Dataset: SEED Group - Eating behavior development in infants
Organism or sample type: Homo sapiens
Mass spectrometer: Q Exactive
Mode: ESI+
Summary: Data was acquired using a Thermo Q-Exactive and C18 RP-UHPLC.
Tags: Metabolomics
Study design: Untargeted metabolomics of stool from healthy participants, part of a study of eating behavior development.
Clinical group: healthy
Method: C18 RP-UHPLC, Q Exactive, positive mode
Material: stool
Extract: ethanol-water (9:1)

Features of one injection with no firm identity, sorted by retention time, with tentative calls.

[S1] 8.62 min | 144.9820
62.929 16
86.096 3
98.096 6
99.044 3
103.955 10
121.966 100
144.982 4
Likely inorganic or metal-containing ion.

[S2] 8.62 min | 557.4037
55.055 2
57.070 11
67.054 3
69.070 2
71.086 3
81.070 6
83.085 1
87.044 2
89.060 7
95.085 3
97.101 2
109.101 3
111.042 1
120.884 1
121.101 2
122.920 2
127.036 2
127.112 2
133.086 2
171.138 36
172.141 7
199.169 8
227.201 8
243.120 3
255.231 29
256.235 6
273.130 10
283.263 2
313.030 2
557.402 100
Ion formula probably C31H57O8+. Another ion of the same compound would help confirm this.
Peak formulas, by exact mass: m/z 557.402 precursor | m/z 283.263 C18H35O2+ | m/z 255.231 C16H31O2+ | m/z 227.201 C14H27O2+ | m/z 199.169 C12H23O2+ | m/z 171.138 C10H19O2+ | m/z 127.112 C8H15O+ | m/z 121.101 C9H13+ | m/z 109.101 C8H13+ | m/z 97.101 C7H13+ | m/z 95.085 C7H11+ | m/z 87.044 C4H7O2+ | m/z 81.070 C6H9+ | m/z 71.086 C5H11+ | m/z 69.070 C5H9+ | m/z 67.054 C5H7+ | m/z 57.070 C4H9+ | m/z 55.055 C4H7+

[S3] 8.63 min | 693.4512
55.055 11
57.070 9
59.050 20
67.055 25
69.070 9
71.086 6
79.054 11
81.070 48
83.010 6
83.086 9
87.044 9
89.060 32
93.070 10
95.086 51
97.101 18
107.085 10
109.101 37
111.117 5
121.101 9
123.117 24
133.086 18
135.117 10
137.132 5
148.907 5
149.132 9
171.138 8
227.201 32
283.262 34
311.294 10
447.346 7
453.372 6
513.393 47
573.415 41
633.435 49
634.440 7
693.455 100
Likely formula C37H66O10 ([M+Na]+, ion C37H66NaO10+).
Peak formulas, by exact mass: m/z 693.455 precursor | m/z 513.393 C31H54NaO4+ | m/z 453.372 C29H50NaO2+ | m/z 311.294 C20H39O2+ | m/z 283.262 C18H35O2+ | m/z 227.201 C14H27O2+ | m/z 171.138 C10H19O2+ | m/z 149.132 C11H17+ | m/z 137.132 C10H17+ | m/z 135.117 C10H15+ | m/z 123.117 C9H15+ | m/z 121.101 C9H13+ | m/z 111.117 C8H15+ | m/z 109.101 C8H13+ | m/z 107.085 C8H11+ | m/z 97.101 C7H13+ | m/z 95.086 C7H11+ | m/z 93.070 C7H9+ | m/z 87.044 C4H7O2+ | m/z 83.086 C6H11+ | m/z 83.010 C2H4NaO2+ | m/z 81.070 C6H9+ | m/z 79.054 C6H7+ | m/z 71.086 C5H11+ | m/z 69.070 C5H9+ | m/z 67.055 C5H7+ | m/z 59.050 C3H7O+ | m/z 57.070 C4H9+ | m/z 55.055 C4H7+

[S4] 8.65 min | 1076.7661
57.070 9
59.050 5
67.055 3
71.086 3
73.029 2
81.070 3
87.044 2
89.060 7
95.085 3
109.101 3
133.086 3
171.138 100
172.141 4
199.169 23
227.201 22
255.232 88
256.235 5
Fragments with one fitting formula: 171.138 C10H19O2+, 89.060 C4H9O2+, 59.050 C3H7O+, 57.070 C4H9+.

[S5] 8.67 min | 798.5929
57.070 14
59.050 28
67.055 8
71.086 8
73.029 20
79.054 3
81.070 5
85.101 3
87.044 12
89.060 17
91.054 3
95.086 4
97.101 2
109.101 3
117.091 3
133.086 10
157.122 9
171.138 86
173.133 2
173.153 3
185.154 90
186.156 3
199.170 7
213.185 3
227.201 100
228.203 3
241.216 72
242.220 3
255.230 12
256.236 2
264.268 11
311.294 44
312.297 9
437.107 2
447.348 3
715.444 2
Fragments with one fitting formula: 157.122 C9H17O2+, 89.060 C4H9O2+, 87.044 C4H7O2+, 73.029 C3H5O2+, 71.086 C5H11+, 67.055 C5H7+, 59.050 C3H7O+, 57.070 C4H9+. Commonly read as 89.060 (polyethylene glycol unit), though other structures fit.

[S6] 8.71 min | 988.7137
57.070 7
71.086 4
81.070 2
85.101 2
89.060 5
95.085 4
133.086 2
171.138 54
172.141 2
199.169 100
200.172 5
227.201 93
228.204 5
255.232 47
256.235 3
Likely formula C50H98O17 ([M+NH4]+, ion C50H102NO17+).
Peak formulas, by exact mass: m/z 255.232 C16H31O2+ | m/z 227.201 C14H27O2+ | m/z 199.169 C12H23O2+ | m/z 171.138 C10H19O2+ | m/z 89.060 C4H9O2+ | m/z 57.070 C4H9+
Structure candidates for C50H98O17 [M+NH4]+, most likely first: 16% CCCCCCCCCCCC(=O)OCCOCCOCCOCCOCCOCCOCCOCCOCCOCCOCCOCCOCCOCCOC(=O)CCCCCCCCC (in silico) | 84% other

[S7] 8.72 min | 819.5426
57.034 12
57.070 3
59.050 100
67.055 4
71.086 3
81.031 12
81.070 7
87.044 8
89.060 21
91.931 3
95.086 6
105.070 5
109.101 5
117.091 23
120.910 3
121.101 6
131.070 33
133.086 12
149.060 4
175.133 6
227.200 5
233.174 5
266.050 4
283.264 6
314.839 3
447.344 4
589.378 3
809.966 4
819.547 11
Fragments with one fitting formula: 131.070 C6H11O3+, 121.101 C9H13+, 105.070 C8H9+, 95.086 C7H11+, 89.060 C4H9O2+, 87.044 C4H7O2+, 81.070 C6H9+, 59.050 C3H7O+, 57.034 C3H5O+. Commonly read as 89.060 (polyethylene glycol unit), though other structures fit.

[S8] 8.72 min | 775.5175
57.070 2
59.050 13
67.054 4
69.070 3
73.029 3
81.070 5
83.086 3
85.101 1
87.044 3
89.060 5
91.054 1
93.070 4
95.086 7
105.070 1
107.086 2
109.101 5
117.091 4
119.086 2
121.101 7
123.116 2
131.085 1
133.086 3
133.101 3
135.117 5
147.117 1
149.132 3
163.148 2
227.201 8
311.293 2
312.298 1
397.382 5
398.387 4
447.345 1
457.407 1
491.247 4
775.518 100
Fragments with one fitting formula: 163.148 C12H19+, 149.132 C11H17+, 147.117 C11H15+, 135.117 C10H15+, 131.085 C10H11+, 123.116 C9H15+, 121.101 C9H13+, 119.086 C9H11+, 117.091 C6H13O2+, 109.101 C8H13+, 107.086 C8H11+, 105.070 C8H9+, 95.086 C7H11+, 93.070 C7H9+, 91.054 C7H7+, 89.060 C4H9O2+, 87.044 C4H7O2+, 85.101 C6H13+, 83.086 C6H11+, 81.070 C6H9+, 73.029 C3H5O2+, 69.070 C5H9+, 67.054 C5H7+, 59.050 C3H7O+, 57.070 C4H9+. Commonly read as 89.060 (polyethylene glycol unit), though other structures fit.

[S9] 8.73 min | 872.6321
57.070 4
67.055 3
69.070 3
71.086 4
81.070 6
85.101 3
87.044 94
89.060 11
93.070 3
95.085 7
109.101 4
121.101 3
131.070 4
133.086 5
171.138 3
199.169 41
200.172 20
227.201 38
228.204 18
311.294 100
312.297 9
Ion formula probably C44H90NO15+.
Peak formulas, by exact mass: m/z 311.294 C20H39O2+ | m/z 227.201 C14H27O2+ | m/z 199.169 C12H23O2+ | m/z 131.070 C6H11O3+ | m/z 95.085 C7H11+ | m/z 89.060 C4H9O2+ | m/z 87.044 C4H7O2+ | m/z 81.070 C6H9+ | m/z 71.086 C5H11+ | m/z 57.070 C4H9+
Structure candidates for C44H86O15 [M+NH4]+, most likely first: 43% CCCCCCCCCCCCCCCCCC(=O)OCCOCCOCCOCCOCCOCCOCCOCCOCCOCCOCCOCCOC(C)=O | 57% other

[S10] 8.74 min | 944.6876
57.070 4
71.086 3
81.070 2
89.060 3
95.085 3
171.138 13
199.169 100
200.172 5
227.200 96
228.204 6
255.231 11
Likely formula C48H94O16 ([M+NH4]+, ion C48H98NO16+). Likely class: Glycerolipids.
Peak formulas, by exact mass: m/z 255.231 C16H31O2+ | m/z 227.200 C14H27O2+ | m/z 199.169 C12H23O2+ | m/z 171.138 C10H19O2+ | m/z 57.070 C4H9+
Structure candidates for C48H94O16 [M+NH4]+, most likely first: 11% CCCCCCCCCCCCCC(=O)OCCOCCOCCOCCOCCOCCOCCOCCOCCOCCOCCOCCOCCOC(=O)CCCCCCC (in silico) | 10% CCCCCCCCCCCC(=O)OCCOCCOCCOCCOCCOCCOCCOCCOCCOCCOCCOCCOCCOC(=O)CCCCCCCCC (in silico) | 79% other

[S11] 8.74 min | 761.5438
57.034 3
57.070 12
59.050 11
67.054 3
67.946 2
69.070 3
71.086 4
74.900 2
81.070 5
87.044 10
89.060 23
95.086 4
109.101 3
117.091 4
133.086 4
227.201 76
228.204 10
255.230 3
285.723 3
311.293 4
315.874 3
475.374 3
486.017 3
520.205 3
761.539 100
Fragments with one fitting formula: 95.086 C7H11+, 89.060 C4H9O2+, 87.044 C4H7O2+, 81.070 C6H9+, 71.086 C5H11+, 59.050 C3H7O+, 57.070 C4H9+. Commonly read as 89.060 (polyethylene glycol unit), though other structures fit.

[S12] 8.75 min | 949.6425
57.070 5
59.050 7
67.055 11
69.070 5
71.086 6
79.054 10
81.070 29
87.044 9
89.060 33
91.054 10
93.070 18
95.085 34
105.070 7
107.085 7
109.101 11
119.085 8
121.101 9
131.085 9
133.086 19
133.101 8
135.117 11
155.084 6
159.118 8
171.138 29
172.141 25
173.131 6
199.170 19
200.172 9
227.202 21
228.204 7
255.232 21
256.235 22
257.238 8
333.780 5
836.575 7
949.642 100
Likely formula C48H94O16 ([M+Na]+, ion C48H94NaO16+). Another ion of the same compound would help confirm this.
Peak formulas, by exact mass: m/z 949.642 precursor | m/z 255.232 C16H31O2+ | m/z 227.202 C14H27O2+ | m/z 199.170 C12H23O2+ | m/z 171.138 C10H19O2+ | m/z 159.118 C12H15+ | m/z 135.117 C10H15+ | m/z 131.085 C10H11+ | m/z 121.101 C9H13+ | m/z 119.085 C9H11+ | m/z 109.101 C8H13+ | m/z 107.085 C8H11+ | m/z 105.070 C8H9+ | m/z 95.085 C7H11+ | m/z 93.070 C7H9+ | m/z 91.054 C7H7+ | m/z 89.060 C4H9O2+ | m/z 87.044 C4H7O2+ | m/z 81.070 C6H9+ | m/z 79.054 C6H7+ | m/z 71.086 C5H11+ | m/z 69.070 C5H9+ | m/z 67.055 C5H7+ | m/z 59.050 C3H7O+ | m/z 57.070 C4H9+

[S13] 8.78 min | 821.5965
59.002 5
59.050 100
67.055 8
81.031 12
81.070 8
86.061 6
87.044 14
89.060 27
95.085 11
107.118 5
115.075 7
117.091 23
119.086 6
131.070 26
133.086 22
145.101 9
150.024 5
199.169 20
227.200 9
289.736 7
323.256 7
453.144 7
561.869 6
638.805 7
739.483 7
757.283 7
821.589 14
Likely formula C42H86O13 ([M+Na]+, ion C42H86NaO13+). Another ion of the same compound would help confirm this.
Peak formulas, by exact mass: m/z 821.589 precursor | m/z 227.200 C14H27O2+ | m/z 199.169 C12H23O2+ | m/z 145.101 C11H13+ | m/z 131.070 C6H11O3+ | m/z 119.086 C9H11+ | m/z 117.091 C6H13O2+ | m/z 115.075 C6H11O2+ | m/z 95.085 C7H11+ | m/z 89.060 C4H9O2+ | m/z 87.044 C4H7O2+ | m/z 81.070 C6H9+ | m/z 81.031 C3H6NaO+ | m/z 67.055 C5H7+ | m/z 59.050 C3H7O+

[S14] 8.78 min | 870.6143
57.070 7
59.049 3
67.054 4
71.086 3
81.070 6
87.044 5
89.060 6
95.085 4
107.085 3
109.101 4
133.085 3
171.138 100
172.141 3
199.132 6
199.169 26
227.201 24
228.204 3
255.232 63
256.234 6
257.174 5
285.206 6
Fragments with one fitting formula: 89.060 C4H9O2+, 81.070 C6H9+, 57.070 C4H9+.

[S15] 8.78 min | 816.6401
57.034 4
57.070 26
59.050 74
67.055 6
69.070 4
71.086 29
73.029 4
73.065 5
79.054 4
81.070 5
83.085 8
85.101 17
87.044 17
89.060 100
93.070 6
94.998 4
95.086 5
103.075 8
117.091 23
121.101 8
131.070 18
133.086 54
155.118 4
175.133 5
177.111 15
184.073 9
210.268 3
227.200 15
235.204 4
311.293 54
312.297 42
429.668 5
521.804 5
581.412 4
[M+NH4]+ of C42H86O13; a weak lead is CCCCCCCCCCCCCCCCCCOCCOCCOCCOCCOCCOCCOCCOCCOCCOCCOCCOCCO or something close to it.
Peak formulas, by exact mass: m/z 311.293 C20H39O2+ | m/z 227.200 C14H27O2+ | m/z 177.111 C8H17O4+ | m/z 175.133 C9H19O3+ | m/z 131.070 C6H11O3+ | m/z 121.101 C9H13+ | m/z 117.091 C6H13O2+ | m/z 103.075 C5H11O2+ | m/z 95.086 C7H11+ | m/z 93.070 C7H9+ | m/z 89.060 C4H9O2+ | m/z 87.044 C4H7O2+ | m/z 85.101 C6H13+ | m/z 83.085 C6H11+ | m/z 81.070 C6H9+ | m/z 79.054 C6H7+ | m/z 73.065 C4H9O+ | m/z 71.086 C5H11+ | m/z 67.055 C5H7+ | m/z 59.050 C3H7O+ | m/z 57.070 C4H9+ | m/z 57.034 C3H5O+
Structure candidates for C42H86O13 [M+NH4]+, most likely first: 18% CCCCCCCCCCCCCCCCCCOCCOCCOCCOCCOCCOCCOCCOCCOCCOCCOCCOCCO | 82% other

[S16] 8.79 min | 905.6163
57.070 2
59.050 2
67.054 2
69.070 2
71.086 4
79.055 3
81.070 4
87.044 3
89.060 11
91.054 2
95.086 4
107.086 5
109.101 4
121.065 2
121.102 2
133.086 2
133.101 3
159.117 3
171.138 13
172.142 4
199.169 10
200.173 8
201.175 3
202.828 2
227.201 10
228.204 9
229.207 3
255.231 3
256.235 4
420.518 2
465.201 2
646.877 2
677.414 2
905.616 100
Ion formula probably C46H90NaO15+.
Peak formulas, by exact mass: m/z 905.616 precursor | m/z 255.231 C16H31O2+ | m/z 227.201 C14H27O2+ | m/z 199.169 C12H23O2+ | m/z 171.138 C10H19O2+ | m/z 159.117 C12H15+ | m/z 121.102 C9H13+ | m/z 121.065 C8H9O+ | m/z 109.101 C8H13+ | m/z 107.086 C8H11+ | m/z 95.086 C7H11+ | m/z 91.054 C7H7+ | m/z 89.060 C4H9O2+ | m/z 87.044 C4H7O2+ | m/z 81.070 C6H9+ | m/z 79.055 C6H7+ | m/z 71.086 C5H11+ | m/z 69.070 C5H9+ | m/z 67.054 C5H7+ | m/z 59.050 C3H7O+ | m/z 57.070 C4H9+
Structure candidates for C46H90O15 [M+Na]+, most likely first: 52% CCCCCCCCCCCC(=O)OCCOCCOCCOCCOCCOCCOCCOCCOCCOCCOCCOCCOC(=O)CCCCCCCCC | 48% other
